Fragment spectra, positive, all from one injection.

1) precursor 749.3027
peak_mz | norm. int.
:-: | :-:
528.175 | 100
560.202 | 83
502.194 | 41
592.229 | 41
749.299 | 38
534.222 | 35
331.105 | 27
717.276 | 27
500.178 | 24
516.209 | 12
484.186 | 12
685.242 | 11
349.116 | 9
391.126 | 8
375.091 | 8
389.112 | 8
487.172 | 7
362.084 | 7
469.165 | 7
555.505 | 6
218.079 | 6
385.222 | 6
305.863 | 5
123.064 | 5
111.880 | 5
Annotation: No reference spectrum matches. Ranked ion formulas (unconfirmed): C39H49N4O7S2+, score 0.11. Mass differences fit CH4O to 717.276. RT = 168 s

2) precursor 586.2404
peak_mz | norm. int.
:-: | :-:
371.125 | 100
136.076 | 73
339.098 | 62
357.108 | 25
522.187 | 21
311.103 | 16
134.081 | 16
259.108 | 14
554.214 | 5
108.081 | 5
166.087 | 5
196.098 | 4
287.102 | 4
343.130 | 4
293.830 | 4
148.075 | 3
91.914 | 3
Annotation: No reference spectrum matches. Ranked ion formulas (unconfirmed): C29H36N3O10+, score 0.28. Small ions: 136.076 C8H10NO+, 134.081 C5H12NO3+. Commonly read as 136.076 (tyrosine immonium), though other structures fit. RT = 168 s

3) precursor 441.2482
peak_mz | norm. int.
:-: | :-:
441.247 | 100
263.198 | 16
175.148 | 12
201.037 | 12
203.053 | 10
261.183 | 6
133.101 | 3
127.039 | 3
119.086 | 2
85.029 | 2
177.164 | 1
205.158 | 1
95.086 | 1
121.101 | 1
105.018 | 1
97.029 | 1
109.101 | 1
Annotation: C21H38NaO8+; most likely C21H38O8 as [M+Na]+. No structure assigned. This scan alone may not settle the call. Estimated probability 0.74. RT = 169 s.
Peaks:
m/z 85.029 C4H5O2+
m/z 95.086 C7H11+
m/z 97.029 C5H5O2+
m/z 105.018 C3H5O4+
m/z 119.086 C9H11+
m/z 121.101 C9H13+
m/z 127.039 C6H7O3+
m/z 133.101 C10H13+
m/z 175.148 C13H19+
m/z 177.164 C13H21+
m/z 201.037 C6H10NaO6+
m/z 203.053 C6H12NaO6+
m/z 205.158 C14H21O+
m/z 261.183 C15H26NaO2+
m/z 263.198 C15H28NaO2+
m/z 441.247 C21H38NaO8+ (precursor)

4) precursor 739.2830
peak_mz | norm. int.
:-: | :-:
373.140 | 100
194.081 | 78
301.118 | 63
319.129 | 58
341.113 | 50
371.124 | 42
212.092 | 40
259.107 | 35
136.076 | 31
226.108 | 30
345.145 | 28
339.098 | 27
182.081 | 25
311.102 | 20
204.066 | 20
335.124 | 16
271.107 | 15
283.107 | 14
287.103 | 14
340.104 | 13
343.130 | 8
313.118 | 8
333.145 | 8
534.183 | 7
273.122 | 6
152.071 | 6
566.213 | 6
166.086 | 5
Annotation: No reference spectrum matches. Ranked ion formulas (unconfirmed): C36H43N4O13+, score 0.13. Small ions: 152.071 C8H10NO2+, 136.076 C8H10NO+. Commonly read as 136.076 (tyrosine immonium), though other structures fit. RT = 171 s

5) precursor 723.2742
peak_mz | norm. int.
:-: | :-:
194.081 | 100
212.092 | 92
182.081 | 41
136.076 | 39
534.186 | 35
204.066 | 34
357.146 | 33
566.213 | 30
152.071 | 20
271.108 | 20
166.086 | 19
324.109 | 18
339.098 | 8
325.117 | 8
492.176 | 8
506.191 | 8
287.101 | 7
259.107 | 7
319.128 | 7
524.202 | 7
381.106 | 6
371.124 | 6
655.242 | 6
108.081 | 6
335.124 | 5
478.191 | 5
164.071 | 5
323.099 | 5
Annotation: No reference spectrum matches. Formula: undetermined. Small ions: 152.071 C8H10NO2+, 136.076 C8H10NO+, 108.081 C7H10N+. Commonly read as 136.076 (tyrosine immonium), though other structures fit. RT = 176 s

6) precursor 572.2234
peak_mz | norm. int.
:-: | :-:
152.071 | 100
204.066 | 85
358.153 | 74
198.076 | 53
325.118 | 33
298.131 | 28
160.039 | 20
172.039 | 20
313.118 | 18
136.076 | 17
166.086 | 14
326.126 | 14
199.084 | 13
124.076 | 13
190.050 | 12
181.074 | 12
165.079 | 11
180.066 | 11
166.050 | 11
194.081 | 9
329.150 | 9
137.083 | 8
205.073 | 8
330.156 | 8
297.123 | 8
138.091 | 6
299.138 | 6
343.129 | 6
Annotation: Best ion formula, uncertain: C28H34N3O10+. Another ion of the same compound would help confirm this. Estimated probability 0.56. RT = 178 s.
Peaks:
m/z 124.076 C7H10NO+
m/z 136.076 C8H10NO+
m/z 138.091 C8H12NO+
m/z 152.071 C8H10NO2+
m/z 160.039 C9H6NO2+
m/z 165.079 C9H11NO2+•
m/z 166.050 C8H8NO3+
m/z 166.086 C9H12NO2+
m/z 172.039 C10H6NO2+
m/z 180.066 C9H10NO3+
m/z 181.074 C9H11NO3+•
m/z 190.050 C10H8NO3+
m/z 194.081 C10H12NO3+
m/z 198.076 C9H12NO4+
m/z 199.084 C9H13NO4+•
m/z 204.066 C11H10NO3+
m/z 297.123 C17H17N2O3+
m/z 298.131 C17H18N2O3+•
m/z 313.118 C17H17N2O4+
m/z 325.118 C18H17N2O4+
m/z 326.126 C18H18N2O4+•
m/z 329.150 C18H21N2O4+
m/z 343.129 C18H19N2O5+
m/z 358.153 C19H22N2O5+•

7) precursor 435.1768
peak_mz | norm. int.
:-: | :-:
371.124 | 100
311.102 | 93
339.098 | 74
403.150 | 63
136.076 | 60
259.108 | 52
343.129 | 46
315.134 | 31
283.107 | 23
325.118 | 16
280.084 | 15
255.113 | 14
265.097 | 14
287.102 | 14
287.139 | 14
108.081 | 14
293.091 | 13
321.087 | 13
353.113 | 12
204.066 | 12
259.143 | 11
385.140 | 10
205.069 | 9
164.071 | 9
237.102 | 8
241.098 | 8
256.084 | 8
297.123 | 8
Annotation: C21H27N2O8+; most likely C21H26N2O8 as [M+H]+. No structure assigned. Estimated probability 0.81. RT = 180 s.
Peaks:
m/z 108.081 C7H10N+
m/z 136.076 C8H10NO+
m/z 164.071 C9H10NO2+
m/z 204.066 C11H10NO3+
m/z 237.102 C15H13N2O+
m/z 241.098 C14H13N2O2+
m/z 255.113 C15H15N2O2+
m/z 259.108 C14H15N2O3+
m/z 259.143 C15H19N2O2+
m/z 283.107 C16H15N2O3+
m/z 287.102 C15H15N2O4+
m/z 287.139 C16H19N2O3+
m/z 297.123 C17H17N2O3+
m/z 315.134 C17H19N2O4+
m/z 321.087 C18H13N2O4+
m/z 325.118 C18H17N2O4+
m/z 339.098 C18H15N2O5+ (loss of C3H12O3)
m/z 343.129 C18H19N2O5+ (loss of C3H8O3)
m/z 353.113 C19H17N2O5+ (loss of C2H10O3)
m/z 371.124 C19H19N2O6+ (loss of C2H8O2)
m/z 385.140 C20H21N2O6+ (loss of CH6O2)
m/z 403.150 C20H23N2O7+ (loss of CH4O)

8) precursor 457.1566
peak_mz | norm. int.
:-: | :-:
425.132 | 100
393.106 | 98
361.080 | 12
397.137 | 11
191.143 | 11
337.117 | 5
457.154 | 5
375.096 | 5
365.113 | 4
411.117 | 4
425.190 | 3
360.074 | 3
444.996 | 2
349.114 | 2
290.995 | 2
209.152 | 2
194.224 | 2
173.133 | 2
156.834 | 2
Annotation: Best ion formula, uncertain: C21H26N2NaO8+. Another ion of the same compound would help confirm this. Estimated probability 0.64. RT = 181 s.
Peaks:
m/z 191.143 C13H19O+
m/z 337.117 C17H18N2NaO4+
m/z 365.113 C20H17N2O5+ (loss of CH9NaO3)
m/z 397.137 C19H22N2NaO6+ (loss of C2H4O2)
m/z 425.132 C20H22N2NaO7+ (loss of CH4O)
m/z 457.154 C21H26N2NaO8+ (precursor)

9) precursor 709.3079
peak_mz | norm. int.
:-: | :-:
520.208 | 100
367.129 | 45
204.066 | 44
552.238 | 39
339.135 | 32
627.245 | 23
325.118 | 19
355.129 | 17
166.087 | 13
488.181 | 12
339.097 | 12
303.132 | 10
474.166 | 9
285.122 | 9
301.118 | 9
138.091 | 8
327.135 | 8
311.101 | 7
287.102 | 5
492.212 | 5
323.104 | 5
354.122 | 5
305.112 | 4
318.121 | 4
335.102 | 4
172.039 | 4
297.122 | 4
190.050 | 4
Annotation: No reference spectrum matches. Formula: undetermined. Small ions: 166.087 C9H12NO2+, 138.091 C8H12NO+. RT = 181 s

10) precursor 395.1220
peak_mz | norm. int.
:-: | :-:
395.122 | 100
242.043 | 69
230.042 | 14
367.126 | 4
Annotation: C19H20N2NaO6+; most likely C19H20N2O6 as [M+Na]+. No structure assigned. Another ion of the same compound would help confirm this. Estimated probability 0.80. RT = 188 s.
Peaks:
m/z 230.042 C10H9NNaO4+
m/z 242.043 C11H9NNaO4+
m/z 367.126 C18H20N2NaO5+ (loss of CO)
m/z 395.122 C19H20N2NaO6+ (precursor)

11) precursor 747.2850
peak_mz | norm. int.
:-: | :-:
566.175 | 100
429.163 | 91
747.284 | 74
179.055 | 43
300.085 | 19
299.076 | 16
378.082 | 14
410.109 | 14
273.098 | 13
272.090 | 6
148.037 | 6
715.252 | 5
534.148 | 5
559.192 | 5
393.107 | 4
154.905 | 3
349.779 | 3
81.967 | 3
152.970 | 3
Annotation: Best ion formula, uncertain: C37H47O16+. Another ion of the same compound would help confirm this. RT = 189 s

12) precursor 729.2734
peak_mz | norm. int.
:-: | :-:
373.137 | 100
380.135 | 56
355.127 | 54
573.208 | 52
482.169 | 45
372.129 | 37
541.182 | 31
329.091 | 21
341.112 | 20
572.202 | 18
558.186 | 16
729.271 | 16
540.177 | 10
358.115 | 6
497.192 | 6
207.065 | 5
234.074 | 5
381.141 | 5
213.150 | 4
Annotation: Best ion formula, uncertain: C36H42N4NaO11+. Another ion of the same compound would help confirm this. Estimated probability 0.74. RT = 193 s.
Peaks:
m/z 234.074 C10H13NNaO4+
m/z 341.112 C16H18N2NaO5+
m/z 355.127 C17H20N2NaO5+
m/z 358.115 C15H20NO9+
m/z 372.129 C16H22NO9+
m/z 380.135 C18H22NO8+
m/z 482.169 C26H25N3NaO5+
m/z 729.271 C36H42N4NaO11+ (precursor)

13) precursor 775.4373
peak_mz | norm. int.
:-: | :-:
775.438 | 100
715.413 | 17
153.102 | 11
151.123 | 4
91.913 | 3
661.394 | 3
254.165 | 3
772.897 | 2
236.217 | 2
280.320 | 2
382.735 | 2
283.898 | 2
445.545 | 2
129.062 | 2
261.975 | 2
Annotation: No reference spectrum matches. Formula: undetermined. Small ions: 153.102 C8H13N2O+, 151.123 C9H15N2+. RT = 194 s

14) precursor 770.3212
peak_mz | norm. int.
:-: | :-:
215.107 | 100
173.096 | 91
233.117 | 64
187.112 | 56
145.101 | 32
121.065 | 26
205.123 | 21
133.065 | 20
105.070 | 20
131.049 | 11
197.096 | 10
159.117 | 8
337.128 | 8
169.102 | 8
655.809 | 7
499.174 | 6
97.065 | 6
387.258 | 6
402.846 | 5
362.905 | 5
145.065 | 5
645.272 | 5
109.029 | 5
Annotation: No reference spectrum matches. Formula: undetermined. Small ions: 169.102 C13H13+, 159.117 C12H15+, 145.101 C11H13+, 121.065 C8H9O+, 105.070 C8H9+, 97.065 C6H9O+. RT = 198 s

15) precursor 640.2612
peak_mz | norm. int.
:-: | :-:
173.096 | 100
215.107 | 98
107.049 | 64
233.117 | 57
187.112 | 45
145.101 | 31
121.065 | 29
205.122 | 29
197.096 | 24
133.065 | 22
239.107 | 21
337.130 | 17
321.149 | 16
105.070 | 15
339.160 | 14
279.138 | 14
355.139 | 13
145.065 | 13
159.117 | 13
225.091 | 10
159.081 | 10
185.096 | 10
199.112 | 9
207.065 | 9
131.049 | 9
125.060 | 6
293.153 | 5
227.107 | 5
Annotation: C30H42NO14+; most likely C30H38O14 as [M+NH4]+. No structure assigned. Estimated probability 0.81. RT = 198 s.
Peaks:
m/z 105.070 C8H9+
m/z 107.049 C7H7O+
m/z 121.065 C8H9O+
m/z 125.060 C7H9O2+
m/z 131.049 C9H7O+
m/z 133.065 C9H9O+
m/z 145.065 C10H9O+
m/z 145.101 C11H13+
m/z 159.081 C11H11O+
m/z 159.117 C12H15+
m/z 173.096 C12H13O+
m/z 185.096 C13H13O+
m/z 187.112 C13H15O+
m/z 197.096 C14H13O+
m/z 199.112 C14H15O+
m/z 205.122 C13H17O2+
m/z 207.065 C11H11O4+
m/z 215.107 C14H15O2+
m/z 225.091 C15H13O2+
m/z 227.107 C15H15O2+
m/z 233.117 C14H17O3+
m/z 239.107 C16H15O2+
m/z 279.138 C19H19O2+
m/z 293.153 C20H21O2+
m/z 321.149 C21H21O3+
m/z 339.160 C21H23O4+
m/z 355.139 C17H23O8+

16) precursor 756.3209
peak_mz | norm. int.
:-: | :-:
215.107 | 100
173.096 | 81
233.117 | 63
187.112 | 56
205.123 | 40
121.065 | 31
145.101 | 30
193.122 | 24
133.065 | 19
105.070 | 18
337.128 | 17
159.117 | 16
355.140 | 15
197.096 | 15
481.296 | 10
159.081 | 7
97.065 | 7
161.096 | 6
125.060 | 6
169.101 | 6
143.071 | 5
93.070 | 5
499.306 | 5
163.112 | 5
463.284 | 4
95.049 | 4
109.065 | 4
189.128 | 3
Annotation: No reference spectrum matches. Ranked ion formulas (unconfirmed): C32H55NO17P+, score 0.39. Small ions: 169.101 C13H13+, 159.117 C12H15+, 145.101 C11H13+, 143.071 C7H11O3+, 125.060 C7H9O2+, 121.065 C8H9O+, 105.070 C8H9+, 97.065 C6H9O+. RT = 199 s

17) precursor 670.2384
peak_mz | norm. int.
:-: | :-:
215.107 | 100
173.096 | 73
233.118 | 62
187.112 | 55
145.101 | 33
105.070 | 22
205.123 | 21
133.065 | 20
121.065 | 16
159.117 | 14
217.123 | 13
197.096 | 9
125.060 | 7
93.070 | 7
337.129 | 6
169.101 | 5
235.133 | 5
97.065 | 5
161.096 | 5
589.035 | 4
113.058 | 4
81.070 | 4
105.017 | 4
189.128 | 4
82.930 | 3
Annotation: Best ion formula, uncertain: C30H40NO16+. Estimated probability 0.62. RT = 205 s.
Peaks:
m/z 93.070 C7H9+
m/z 97.065 C6H9O+
m/z 105.070 C8H9+
m/z 121.065 C8H9O+
m/z 125.060 C7H9O2+
m/z 133.065 C9H9O+
m/z 145.101 C11H13+
m/z 159.117 C12H15+
m/z 161.096 C11H13O+
m/z 169.101 C13H13+
m/z 173.096 C12H13O+
m/z 187.112 C13H15O+
m/z 197.096 C14H13O+
m/z 205.123 C13H17O2+
m/z 215.107 C14H15O2+
m/z 217.123 C14H17O2+
m/z 233.118 C14H17O3+
m/z 235.133 C14H19O3+
m/z 337.129 C17H21O7+

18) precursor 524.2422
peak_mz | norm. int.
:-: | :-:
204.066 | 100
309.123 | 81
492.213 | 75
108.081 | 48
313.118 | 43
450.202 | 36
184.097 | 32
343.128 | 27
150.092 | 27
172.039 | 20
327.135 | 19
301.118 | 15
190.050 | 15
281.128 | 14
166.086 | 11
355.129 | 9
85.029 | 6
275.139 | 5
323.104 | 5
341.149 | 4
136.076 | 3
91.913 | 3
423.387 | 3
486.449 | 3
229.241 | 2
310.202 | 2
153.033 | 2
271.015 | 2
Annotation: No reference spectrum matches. Formula: undetermined. Small ions: 150.092 C9H12NO+, 108.081 C7H10N+, 85.029 C4H5O2+. RT = 205 s

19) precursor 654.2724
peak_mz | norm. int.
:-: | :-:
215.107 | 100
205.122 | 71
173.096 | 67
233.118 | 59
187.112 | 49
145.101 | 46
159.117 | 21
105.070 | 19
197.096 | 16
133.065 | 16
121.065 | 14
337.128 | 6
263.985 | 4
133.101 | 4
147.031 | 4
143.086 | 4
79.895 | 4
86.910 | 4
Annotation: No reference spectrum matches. Formula: undetermined. Small ions: 159.117 C12H15+, 145.101 C11H13+, 121.065 C8H9O+, 105.070 C8H9+. RT = 217 s

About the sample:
Sample origin: Cucumis melo
Instrument: Q Exactive
Treatment: uninoculated control
Material: leaf 6
Project: bacterized plants
Keywords: Bacterized plants
Accession: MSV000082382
